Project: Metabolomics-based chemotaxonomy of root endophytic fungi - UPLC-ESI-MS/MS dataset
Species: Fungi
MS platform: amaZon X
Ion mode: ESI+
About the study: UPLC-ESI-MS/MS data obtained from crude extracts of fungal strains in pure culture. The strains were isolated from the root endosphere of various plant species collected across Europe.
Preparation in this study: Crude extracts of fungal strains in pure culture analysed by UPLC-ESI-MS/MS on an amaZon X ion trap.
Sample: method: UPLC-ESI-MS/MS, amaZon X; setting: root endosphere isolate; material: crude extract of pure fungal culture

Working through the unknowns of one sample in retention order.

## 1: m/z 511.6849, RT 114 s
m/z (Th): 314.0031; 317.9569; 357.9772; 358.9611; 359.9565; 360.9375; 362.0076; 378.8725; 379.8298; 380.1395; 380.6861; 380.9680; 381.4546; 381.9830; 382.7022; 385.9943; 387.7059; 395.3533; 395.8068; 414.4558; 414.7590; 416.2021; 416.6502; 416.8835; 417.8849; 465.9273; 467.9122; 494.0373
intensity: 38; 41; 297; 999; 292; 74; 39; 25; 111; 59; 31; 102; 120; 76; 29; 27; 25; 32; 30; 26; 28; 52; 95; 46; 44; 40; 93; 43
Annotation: Likely inorganic or metal-containing ion. (p = 0.65)

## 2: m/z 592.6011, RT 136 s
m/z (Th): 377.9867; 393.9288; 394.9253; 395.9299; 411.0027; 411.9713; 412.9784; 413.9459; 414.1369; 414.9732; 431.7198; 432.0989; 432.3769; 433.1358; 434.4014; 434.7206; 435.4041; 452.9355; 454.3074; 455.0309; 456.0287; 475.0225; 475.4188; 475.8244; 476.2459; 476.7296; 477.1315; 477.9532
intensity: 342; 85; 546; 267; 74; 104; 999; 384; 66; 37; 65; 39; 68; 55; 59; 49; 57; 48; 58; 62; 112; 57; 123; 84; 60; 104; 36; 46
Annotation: Likely inorganic or metal-containing ion. (p = 0.65)
